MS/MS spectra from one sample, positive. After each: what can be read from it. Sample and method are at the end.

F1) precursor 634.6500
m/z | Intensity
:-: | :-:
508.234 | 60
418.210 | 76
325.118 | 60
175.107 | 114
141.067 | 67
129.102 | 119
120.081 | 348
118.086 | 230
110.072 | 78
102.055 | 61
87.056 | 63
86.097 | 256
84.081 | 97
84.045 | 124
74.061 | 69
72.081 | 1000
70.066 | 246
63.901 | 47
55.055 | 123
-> Ranked ion formulas (unconfirmed): C42H84NO2+ (69% of fragment height). Under C42H84NO2+: assigned ions: 120.081 C8H10N+, 118.086 C5H12NO2+, 102.055 C4H8NO2+, 86.097 C5H12N+, 84.081 C5H10N+, 84.045 C4H6NO+, 74.061 C3H8NO+, 72.081 C4H10N+, 70.066 C4H8N+, 55.055 C4H7+. tR 215 s.

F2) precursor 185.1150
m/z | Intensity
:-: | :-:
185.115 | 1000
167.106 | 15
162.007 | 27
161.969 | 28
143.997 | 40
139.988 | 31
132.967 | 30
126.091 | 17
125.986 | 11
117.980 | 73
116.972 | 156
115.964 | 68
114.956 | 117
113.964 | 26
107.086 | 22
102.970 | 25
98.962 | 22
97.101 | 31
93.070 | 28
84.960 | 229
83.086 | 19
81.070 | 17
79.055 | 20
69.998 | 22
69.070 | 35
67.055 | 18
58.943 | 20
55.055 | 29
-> Likely inorganic or metal-containing ion. A better scan would help confirm this. Confidence 0.78. tR 215 s.

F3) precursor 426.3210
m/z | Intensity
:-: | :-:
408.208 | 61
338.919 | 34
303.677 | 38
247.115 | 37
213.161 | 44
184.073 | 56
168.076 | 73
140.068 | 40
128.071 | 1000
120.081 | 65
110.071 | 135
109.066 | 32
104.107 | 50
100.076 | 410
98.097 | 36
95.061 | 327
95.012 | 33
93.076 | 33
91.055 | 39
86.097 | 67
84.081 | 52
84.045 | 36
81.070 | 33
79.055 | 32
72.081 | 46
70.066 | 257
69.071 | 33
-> Fragments with one fitting formula: 120.081 C8H10N+, 95.061 C5H7N2+, 86.097 C5H12N+, 84.081 C5H10N+, 70.066 C4H8N+. tR 216 s.

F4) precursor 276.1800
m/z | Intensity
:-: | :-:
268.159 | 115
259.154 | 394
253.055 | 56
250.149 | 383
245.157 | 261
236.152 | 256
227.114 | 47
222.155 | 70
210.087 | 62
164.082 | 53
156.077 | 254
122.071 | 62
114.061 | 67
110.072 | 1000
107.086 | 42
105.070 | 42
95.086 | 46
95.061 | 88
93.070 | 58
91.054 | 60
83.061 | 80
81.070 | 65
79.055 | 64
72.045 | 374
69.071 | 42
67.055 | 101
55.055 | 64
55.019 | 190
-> Likely formula C13H25NO5 ([M+H]+, ion C13H26NO5+). A better scan would help confirm this. Confidence 0.88. tR 215 s.
Peak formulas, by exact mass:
m/z 259.154 C13H23O5+ (NH3 lost)
m/z 236.152 C10H22NO5+ (C3H4 lost)
m/z 107.086 C8H11+
m/z 105.070 C8H9+
m/z 95.086 C7H11+
m/z 93.070 C7H9+
m/z 91.054 C7H7+
m/z 81.070 C6H9+
m/z 79.055 C6H7+
m/z 72.045 C3H6NO+
m/z 69.071 C5H9+
m/z 67.055 C5H7+
m/z 55.055 C4H7+
m/z 55.019 C3H3O+

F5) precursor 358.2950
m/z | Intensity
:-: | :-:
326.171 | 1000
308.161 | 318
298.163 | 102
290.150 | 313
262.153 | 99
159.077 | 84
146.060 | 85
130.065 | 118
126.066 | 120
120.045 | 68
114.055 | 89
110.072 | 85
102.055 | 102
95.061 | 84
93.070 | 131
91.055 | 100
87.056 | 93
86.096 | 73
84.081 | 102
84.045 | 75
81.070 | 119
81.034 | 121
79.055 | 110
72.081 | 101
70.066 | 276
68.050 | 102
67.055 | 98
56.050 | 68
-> Tentative composition C20H40NO4+. A better scan would help confirm this. tR 215 s.

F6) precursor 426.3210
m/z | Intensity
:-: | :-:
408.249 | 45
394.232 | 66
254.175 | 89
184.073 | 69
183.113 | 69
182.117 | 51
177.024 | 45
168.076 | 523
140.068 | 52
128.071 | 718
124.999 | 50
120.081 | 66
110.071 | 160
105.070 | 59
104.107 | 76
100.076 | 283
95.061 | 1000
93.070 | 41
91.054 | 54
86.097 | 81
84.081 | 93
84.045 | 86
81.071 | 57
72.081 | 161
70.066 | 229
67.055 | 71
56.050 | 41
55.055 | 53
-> Tentative composition C24H44NO5+. The call may need more than this one scan. tR 215 s.

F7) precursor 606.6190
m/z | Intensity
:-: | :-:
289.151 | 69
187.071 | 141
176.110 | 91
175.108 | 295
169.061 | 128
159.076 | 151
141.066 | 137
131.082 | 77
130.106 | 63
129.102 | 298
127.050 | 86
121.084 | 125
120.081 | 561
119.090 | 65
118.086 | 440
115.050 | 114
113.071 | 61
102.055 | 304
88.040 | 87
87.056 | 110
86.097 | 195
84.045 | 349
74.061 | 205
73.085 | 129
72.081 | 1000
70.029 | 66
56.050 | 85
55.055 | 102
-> Ranked ion formulas (unconfirmed): C40H80NO2+ (54% of fragment height). Under C40H80NO2+: assigned ions: 120.081 C8H10N+, 118.086 C5H12NO2+, 102.055 C4H8NO2+, 88.040 C3H6NO2+, 86.097 C5H12N+, 84.045 C4H6NO+, 74.061 C3H8NO+, 72.081 C4H10N+, 70.029 C3H4NO+, 56.050 C3H6N+, 55.055 C4H7+. tR 215 s.

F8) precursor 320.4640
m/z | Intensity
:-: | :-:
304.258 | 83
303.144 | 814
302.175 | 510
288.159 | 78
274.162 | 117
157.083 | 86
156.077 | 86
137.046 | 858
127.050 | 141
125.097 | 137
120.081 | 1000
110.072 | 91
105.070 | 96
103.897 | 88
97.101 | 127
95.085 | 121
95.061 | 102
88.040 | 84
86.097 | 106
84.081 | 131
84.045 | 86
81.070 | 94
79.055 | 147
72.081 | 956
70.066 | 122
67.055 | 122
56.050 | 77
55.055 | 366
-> Fragments with one fitting formula: 120.081 C8H10N+, 105.070 C8H9+, 97.101 C7H13+, 95.061 C5H7N2+, 88.040 C3H6NO2+, 86.097 C5H12N+, 84.081 C5H10N+, 84.045 C4H6NO+, 81.070 C6H9+, 79.055 C6H7+, 72.081 C4H10N+, 70.066 C4H8N+, 67.055 C5H7+, 56.050 C3H6N+, 55.055 C4H7+. tR 215 s.

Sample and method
Sample origin: Papio
Instrument: Q Exactive
Preparation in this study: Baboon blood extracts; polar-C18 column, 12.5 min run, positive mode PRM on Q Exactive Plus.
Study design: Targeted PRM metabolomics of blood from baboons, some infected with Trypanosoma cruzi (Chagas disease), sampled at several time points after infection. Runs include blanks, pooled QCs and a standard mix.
Sample metadata: method: polar-C18, positive PRM, Q Exactive Plus; material: blood
Study: Massive UTEP BB Pos PRM 04192019
MassIVE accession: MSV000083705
